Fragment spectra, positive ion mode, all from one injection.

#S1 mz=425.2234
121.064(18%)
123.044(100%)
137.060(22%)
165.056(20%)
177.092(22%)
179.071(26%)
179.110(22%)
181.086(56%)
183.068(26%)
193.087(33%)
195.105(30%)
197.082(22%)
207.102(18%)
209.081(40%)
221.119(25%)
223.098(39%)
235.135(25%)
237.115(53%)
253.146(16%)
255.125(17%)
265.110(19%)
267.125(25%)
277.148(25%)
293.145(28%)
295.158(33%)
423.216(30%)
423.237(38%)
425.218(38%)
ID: No confident match or formula. RT 10.9 min.

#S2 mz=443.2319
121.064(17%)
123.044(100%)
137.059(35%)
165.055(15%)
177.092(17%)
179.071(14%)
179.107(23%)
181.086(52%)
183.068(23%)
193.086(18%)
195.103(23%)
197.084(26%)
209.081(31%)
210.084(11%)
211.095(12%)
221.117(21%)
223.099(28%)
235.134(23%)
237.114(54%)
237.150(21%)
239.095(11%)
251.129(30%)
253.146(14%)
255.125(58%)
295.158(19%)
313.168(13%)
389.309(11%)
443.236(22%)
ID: Formula candidates: C28H31N2O3+, score 0.23. RT 11.4 min.

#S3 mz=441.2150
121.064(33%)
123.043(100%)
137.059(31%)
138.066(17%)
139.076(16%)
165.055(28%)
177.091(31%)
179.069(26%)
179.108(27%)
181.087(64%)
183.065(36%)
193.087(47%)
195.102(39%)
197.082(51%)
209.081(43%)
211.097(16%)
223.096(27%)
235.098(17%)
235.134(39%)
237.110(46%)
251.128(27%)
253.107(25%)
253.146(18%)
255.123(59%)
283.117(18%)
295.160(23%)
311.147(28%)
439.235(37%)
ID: Losses from the precursor: C6H10O4 to 295.160. Formula candidates: C22H33O9+, score 0.12. RT 11.7 min.

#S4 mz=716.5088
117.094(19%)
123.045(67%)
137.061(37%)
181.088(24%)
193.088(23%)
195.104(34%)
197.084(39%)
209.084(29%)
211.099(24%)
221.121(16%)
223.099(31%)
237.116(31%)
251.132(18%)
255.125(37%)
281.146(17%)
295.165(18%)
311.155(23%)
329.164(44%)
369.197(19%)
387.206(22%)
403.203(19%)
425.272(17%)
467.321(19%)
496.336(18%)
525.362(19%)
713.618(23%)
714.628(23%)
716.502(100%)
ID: Formula candidates: C42H70NO8+, score 0.13. RT 10.7 min.

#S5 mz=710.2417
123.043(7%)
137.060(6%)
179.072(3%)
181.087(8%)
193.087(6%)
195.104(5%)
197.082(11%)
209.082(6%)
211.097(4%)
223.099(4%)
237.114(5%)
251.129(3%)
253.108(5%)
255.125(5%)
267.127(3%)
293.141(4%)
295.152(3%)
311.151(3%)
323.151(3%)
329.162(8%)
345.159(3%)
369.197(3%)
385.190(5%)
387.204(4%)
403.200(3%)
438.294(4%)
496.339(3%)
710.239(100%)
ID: Formula candidates: C36H40NO14+, score 0.08. RT 11.4 min.

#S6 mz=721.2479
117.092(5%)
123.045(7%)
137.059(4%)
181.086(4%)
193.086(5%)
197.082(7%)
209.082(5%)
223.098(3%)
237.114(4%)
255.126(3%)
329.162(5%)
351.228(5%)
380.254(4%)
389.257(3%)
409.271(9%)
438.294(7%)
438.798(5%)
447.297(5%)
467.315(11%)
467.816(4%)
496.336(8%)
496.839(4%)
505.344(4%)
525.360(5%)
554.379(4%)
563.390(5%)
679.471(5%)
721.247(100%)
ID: No annotation. RT 11.4 min.

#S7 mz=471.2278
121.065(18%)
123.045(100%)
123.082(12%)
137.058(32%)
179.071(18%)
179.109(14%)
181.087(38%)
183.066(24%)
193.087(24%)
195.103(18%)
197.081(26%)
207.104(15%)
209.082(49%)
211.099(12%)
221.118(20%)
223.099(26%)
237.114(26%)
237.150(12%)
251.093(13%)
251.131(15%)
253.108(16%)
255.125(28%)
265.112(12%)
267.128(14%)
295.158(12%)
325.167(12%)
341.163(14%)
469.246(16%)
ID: Formula candidates: C29H31N2O4+, score 0.09. RT 11.4 min.

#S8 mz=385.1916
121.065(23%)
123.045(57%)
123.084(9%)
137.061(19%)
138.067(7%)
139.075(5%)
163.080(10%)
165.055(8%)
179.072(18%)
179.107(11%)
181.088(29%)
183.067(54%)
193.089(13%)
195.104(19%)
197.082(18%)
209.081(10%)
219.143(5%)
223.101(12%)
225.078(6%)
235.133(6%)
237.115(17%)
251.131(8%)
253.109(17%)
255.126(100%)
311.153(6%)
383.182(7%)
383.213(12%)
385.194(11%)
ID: Probably not a sample metabolite as such: calcium adduct ion, CaC17H33N2O3S+. Confidence 0.59. RT 11.0 min.

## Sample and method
Sample origin: Mus musculus
Mass spectrometer: maXis
Preparation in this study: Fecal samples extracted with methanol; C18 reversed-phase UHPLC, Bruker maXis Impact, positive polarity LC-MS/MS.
Sample metadata: method: C18 RP-UHPLC, positive mode, maXis Impact; extract: methanol; material: feces
Dataset: SEED Mouse Fecal
MassIVE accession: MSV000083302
